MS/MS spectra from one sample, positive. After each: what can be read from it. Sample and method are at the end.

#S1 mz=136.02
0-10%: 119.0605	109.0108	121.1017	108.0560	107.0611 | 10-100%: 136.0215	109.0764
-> No formula scored well. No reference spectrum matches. Elutes at 551 s.

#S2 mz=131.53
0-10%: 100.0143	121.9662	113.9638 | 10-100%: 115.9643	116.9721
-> Likely inorganic or metal-containing ion. Estimated probability 0.80. Elutes at 555 s.

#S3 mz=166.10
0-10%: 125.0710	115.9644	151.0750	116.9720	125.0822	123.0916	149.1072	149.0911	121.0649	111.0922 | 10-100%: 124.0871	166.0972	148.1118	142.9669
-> No formula scored well. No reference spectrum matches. Elutes at 556 s.

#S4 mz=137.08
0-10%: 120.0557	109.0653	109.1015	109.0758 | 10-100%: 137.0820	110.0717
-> Low-mass fragments fit 109.0758 C6H9N2+. No formula scored well. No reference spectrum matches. Elutes at 557 s.

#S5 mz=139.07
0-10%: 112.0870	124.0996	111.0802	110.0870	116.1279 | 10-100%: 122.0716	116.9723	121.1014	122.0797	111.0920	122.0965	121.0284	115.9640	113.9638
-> No formula scored well. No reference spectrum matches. Elutes at 558 s.

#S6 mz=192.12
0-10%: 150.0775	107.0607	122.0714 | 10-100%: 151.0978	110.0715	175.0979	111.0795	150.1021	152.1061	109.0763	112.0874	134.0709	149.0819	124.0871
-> No formula scored well. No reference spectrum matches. Elutes at 558 s.

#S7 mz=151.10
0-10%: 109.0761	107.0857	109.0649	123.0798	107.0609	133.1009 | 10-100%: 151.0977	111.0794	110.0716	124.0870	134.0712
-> Low-mass fragments fit 107.0857 C8H11+. No formula scored well. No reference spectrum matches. Elutes at 558 s.

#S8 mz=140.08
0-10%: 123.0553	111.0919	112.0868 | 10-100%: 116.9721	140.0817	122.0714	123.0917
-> Low-mass fragments fit 123.0553 C6H7N2O+, 122.0714 C6H8N3+. No formula scored well. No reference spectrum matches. Elutes at 558 s.

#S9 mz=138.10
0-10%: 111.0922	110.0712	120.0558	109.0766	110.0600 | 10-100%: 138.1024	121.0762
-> No formula scored well. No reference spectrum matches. Elutes at 558 s.

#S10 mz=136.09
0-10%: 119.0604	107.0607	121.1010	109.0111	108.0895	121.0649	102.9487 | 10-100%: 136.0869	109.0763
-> No formula scored well. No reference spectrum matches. Elutes at 558 s.

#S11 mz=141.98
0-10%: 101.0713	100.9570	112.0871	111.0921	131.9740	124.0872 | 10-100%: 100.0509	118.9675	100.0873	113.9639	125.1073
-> No formula scored well. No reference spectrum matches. Elutes at 559 s.

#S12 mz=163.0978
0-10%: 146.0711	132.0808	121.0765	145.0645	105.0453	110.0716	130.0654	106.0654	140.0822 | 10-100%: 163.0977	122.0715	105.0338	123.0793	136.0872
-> Low-mass fragments fit 146.0711 C8H8N3+, 132.0808 C9H10N+, 121.0765 C7H9N2+, 106.0654 C7H8N+, 105.0453 C6H5N2+. No formula scored well. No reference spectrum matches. Elutes at 559 s.

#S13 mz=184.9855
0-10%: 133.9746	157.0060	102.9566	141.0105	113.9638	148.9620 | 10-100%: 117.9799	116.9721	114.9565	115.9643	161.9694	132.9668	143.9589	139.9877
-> Likely inorganic or metal-containing ion. Estimated probability 0.80. Elutes at 560 s.

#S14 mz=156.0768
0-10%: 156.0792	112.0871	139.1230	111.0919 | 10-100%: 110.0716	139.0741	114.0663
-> No formula scored well. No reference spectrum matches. Elutes at 560 s.

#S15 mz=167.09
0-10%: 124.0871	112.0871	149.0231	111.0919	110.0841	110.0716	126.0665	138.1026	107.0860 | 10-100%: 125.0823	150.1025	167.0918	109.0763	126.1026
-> No formula scored well. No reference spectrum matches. Elutes at 561 s.

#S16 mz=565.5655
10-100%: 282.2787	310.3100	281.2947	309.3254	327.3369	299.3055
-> No formula scored well. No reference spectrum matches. Elutes at 561 s.

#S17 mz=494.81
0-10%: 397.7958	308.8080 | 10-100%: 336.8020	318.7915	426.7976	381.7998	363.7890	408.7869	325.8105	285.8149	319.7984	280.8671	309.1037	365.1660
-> Likely inorganic or metal-containing ion. Estimated probability 0.80. Elutes at 563 s.

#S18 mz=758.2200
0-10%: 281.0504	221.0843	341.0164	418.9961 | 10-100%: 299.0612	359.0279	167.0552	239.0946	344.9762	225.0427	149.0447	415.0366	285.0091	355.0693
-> Likely siloxane background ion. Estimated probability 0.95. Elutes at 563 s.

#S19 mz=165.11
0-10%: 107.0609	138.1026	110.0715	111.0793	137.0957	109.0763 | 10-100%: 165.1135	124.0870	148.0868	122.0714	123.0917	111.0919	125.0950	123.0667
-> Low-mass fragments fit 111.0919 C6H11N2+. No formula scored well. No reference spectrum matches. Elutes at 566 s.

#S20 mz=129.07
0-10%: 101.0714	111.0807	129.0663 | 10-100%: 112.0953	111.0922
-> No formula scored well. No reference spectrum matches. Elutes at 567 s.

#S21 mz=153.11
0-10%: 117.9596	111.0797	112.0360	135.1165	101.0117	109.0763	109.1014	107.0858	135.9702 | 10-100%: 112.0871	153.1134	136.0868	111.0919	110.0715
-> No formula scored well. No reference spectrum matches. Elutes at 568 s.

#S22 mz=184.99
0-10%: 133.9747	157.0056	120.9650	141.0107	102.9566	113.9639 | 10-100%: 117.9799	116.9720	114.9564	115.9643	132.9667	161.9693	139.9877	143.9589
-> Likely inorganic or metal-containing ion. Estimated probability 0.80. Elutes at 573 s.

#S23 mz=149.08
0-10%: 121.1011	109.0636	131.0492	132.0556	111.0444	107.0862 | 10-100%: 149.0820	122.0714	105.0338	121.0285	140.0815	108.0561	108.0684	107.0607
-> No formula scored well. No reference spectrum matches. Elutes at 573 s.

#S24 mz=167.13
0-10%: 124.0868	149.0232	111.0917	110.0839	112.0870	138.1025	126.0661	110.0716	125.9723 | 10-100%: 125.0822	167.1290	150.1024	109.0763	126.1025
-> Low-mass fragments fit 150.1024 C8H12N3+, 126.1025 C6H12N3+, 125.0822 C5H9N4+, 124.0868 C6H10N3+, 111.0917 C6H11N2+, 109.0763 C6H9N2+. No formula scored well. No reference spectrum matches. Elutes at 575 s.

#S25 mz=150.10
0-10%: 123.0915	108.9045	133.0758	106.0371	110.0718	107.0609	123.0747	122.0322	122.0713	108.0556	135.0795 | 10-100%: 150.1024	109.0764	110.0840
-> No formula scored well. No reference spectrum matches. Elutes at 575 s.

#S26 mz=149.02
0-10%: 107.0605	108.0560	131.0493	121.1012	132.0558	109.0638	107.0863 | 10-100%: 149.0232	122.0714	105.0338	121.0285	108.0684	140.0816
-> No formula scored well. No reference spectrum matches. Elutes at 579 s.

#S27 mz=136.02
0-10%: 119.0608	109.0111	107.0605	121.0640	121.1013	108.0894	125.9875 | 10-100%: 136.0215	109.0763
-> No formula scored well. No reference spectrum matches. Elutes at 582 s.

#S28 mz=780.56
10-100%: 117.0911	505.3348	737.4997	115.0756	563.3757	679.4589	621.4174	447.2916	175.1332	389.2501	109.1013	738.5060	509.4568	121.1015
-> Low-mass fragments fit 121.1015 C9H13+, 117.0911 C6H13O2+, 115.0756 C6H11O2+, 109.1013 C8H13+. No formula scored well. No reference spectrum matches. Elutes at 583 s.

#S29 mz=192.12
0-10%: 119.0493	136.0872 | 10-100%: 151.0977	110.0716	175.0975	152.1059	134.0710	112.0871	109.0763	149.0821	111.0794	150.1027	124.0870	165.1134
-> No formula scored well. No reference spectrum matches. Elutes at 583 s.

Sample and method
The study covers: Homo sapiens, Felis catus
Mass spectrometer: qExactive
Extract: 70% methanol swab extract
Method: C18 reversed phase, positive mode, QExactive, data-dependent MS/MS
Dataset: Fermentation Festival Samples GNPS
